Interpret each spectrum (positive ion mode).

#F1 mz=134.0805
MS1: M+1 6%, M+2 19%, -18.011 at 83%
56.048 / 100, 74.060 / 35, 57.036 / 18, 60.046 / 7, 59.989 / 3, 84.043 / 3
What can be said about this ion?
Composition C5H12NO3+; not identified further. This ion alone may not settle the call. Eluted at 0.7 min.

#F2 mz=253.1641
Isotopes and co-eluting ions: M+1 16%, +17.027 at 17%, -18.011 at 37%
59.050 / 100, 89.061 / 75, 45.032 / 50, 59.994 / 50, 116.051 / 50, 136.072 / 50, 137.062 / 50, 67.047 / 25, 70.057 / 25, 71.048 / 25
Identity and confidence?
Tentative composition C11H25O6+. The call may need more than this one scan. Some main peaks are unassigned, so the spectrum may be mixed. Eluted at 0.8 min.

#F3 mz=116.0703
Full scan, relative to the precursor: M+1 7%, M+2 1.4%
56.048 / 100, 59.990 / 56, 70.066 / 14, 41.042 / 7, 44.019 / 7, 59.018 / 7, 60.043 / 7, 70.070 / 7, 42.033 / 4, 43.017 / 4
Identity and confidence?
Composition C5H10NO2+; not identified further. This scan alone may not settle the call. Some main peaks are unassigned, so the spectrum may be mixed. Eluted at 0.8 min.

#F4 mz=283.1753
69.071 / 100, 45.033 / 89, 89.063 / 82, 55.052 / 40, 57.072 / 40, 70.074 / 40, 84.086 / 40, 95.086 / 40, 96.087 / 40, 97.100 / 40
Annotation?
Composition C12H27O7+; not identified further. This scan alone may not settle the call. Some main peaks are unassigned, so the spectrum may be mixed. The spectrum may be mixed. Eluted at 0.8 min.

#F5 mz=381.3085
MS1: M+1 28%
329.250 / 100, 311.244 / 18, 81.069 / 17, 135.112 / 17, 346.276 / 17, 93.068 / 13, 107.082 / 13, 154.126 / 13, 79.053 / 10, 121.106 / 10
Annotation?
Low-mass fragments fit 135.112 C5H15N2O2+. Eluted at 0.8 min.

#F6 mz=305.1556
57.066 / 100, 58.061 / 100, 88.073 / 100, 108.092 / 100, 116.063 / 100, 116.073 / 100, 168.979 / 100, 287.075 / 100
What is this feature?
Tentative composition C12H26NaO7+. This ion alone may not settle the call. The spectrum may be mixed. Eluted at 0.8 min.

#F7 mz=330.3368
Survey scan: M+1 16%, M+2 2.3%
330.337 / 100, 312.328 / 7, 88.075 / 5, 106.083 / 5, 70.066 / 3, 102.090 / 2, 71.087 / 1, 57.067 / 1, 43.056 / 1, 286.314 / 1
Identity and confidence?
Tentative composition C20H44NO2+. The call may need more than this one scan. Eluted at 0.7 min.

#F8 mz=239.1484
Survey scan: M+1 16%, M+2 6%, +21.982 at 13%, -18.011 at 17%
45.035 / 100, 81.071 / 98 = C6H9+, 89.059 / 86 = C4H9O2+, 95.085 / 70 = C7H11+, 55.053 / 56 = C4H7+, 67.052 / 56, 71.087 / 42 = C5H11+, 57.070 / 28 = C4H9+, 69.067 / 28, 79.054 / 28 = C6H7+
What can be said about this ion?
Composition C10H23O6+; not identified further. Class: Organooxygen compounds. This scan alone may not settle the call. Confidence 0.97. Eluted at 0.7 min.

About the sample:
Source: Homo sapiens
MS platform: ABI Sciex 6600 TripleTOF
Genotype: wild type
Strain: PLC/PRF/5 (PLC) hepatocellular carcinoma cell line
Material: Cultured cells
Sample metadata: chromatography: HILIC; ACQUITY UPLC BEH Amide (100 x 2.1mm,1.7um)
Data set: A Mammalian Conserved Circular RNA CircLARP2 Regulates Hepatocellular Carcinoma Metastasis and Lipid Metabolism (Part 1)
